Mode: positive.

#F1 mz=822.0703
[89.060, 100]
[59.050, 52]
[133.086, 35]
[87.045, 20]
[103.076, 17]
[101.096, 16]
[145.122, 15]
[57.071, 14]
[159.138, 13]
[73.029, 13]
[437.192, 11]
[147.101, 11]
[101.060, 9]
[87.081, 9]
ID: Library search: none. Formula: undetermined. Low-mass fragments fit 133.086 C6H13O3+, 103.076 C5H11O2+, 101.096 C6H13O+, 89.060 C4H9O2+, 87.045 C4H7O2+. Commonly read as 133.086 (polyethylene glycol unit), 89.060 (polyethylene glycol unit), though other structures fit. Retention 128 s.

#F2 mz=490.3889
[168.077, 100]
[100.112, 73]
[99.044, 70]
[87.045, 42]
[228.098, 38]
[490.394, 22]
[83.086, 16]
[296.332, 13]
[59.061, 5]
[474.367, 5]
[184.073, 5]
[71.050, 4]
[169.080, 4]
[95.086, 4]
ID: Fragments: 296.332 C20H42N+, 100.112 C6H14N+, 99.044 C5H7O2+, 87.045 C4H7O2+, 83.086 C6H11+, 71.050 C4H7O+. Tentative composition C30H52NO4+. Retention 256 s.
Structure candidates for C30H48O4 [M+NH4]+, most likely first: Maslinic acid, CC1(C)CCC2(C(=O)O)CCC3(C)C(=CCC4C5(C)CC(O)C(O)C(C)(C)C5CCC43C)C2C1 0.10; Hederagenin, CC1(C)CCC2(C(=O)O)CCC3(C)C(=CCC4C5(C)CCC(O)C(C)(CO)C5CCC43C)C2C1 0.03; other 0.87

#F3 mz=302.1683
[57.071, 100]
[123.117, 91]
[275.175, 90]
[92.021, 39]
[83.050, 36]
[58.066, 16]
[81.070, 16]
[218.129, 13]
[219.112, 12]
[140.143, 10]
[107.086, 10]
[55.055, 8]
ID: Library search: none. Formula: undetermined. Low-mass fragments fit 123.117 C9H15+, 107.086 C8H11+, 83.050 C5H7O+, 81.070 C6H9+. Retention 124 s.

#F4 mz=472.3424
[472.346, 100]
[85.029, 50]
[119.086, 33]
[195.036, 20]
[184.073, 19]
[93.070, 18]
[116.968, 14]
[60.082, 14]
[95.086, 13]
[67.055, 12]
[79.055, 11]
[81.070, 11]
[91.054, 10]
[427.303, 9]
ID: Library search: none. Formula: undetermined. Low-mass fragments fit 119.086 C9H11+, 95.086 C7H11+, 93.070 C7H9+, 85.029 C4H5O2+, 79.055 C6H7+. Commonly read as 85.029 (the acylcarnitine marker), though other structures fit. Retention 182 s.

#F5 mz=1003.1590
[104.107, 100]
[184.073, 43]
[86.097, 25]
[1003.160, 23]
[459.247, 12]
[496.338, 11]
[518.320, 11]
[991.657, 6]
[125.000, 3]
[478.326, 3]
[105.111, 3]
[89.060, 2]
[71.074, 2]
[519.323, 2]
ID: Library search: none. Formula: undetermined. Low-mass fragments fit 104.107 C5H14NO+, 86.097 C5H12N+. Commonly read as 104.107 (choline), though other structures fit. Retention 239 s.

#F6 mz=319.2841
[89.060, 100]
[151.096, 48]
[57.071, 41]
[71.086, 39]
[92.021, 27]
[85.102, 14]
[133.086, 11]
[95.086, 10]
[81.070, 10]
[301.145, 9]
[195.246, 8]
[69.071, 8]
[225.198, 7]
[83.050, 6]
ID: Main product ions: 151.096 C6H15O4+, 57.071 C4H9+. Likely Triethylene Glycol Monododecyl Ether, CCCCCCCCCCCCOCCOCCOCCO or a close isomer (C18H38O4, [M+H]+). Retention 262 s.
Structure candidates for C18H38O4 [M+H]+, most likely first: Triethylene Glycol Monododecyl Ether, CCCCCCCCCCCCOCCOCCOCCO 0.74; other 0.26

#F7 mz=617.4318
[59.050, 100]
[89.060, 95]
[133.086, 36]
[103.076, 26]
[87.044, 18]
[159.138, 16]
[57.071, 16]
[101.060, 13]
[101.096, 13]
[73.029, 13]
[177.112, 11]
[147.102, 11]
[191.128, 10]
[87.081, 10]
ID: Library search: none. Formula: undetermined. Low-mass fragments fit 133.086 C6H13O3+, 103.076 C5H11O2+, 101.060 C5H9O2+, 89.060 C4H9O2+, 87.044 C4H7O2+. Commonly read as 133.086 (polyethylene glycol unit), 89.060 (polyethylene glycol unit), though other structures fit. Retention 128 s.

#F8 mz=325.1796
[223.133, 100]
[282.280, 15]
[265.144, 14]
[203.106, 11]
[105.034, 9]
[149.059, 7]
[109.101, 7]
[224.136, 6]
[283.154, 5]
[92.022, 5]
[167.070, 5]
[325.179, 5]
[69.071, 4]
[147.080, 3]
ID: Fragments: 223.133 C13H19O3+, 149.059 C9H9O2+, 109.101 C8H13+, 105.034 C7H5O+. Tentative composition C21H25O3+. Retention 165 s.

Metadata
Organism: Homo sapiens
MS platform: Q-Exactive MS
Study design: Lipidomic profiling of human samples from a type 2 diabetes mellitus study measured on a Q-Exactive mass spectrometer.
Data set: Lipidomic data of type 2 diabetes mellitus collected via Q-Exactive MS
Tags: metabolomics
Accession: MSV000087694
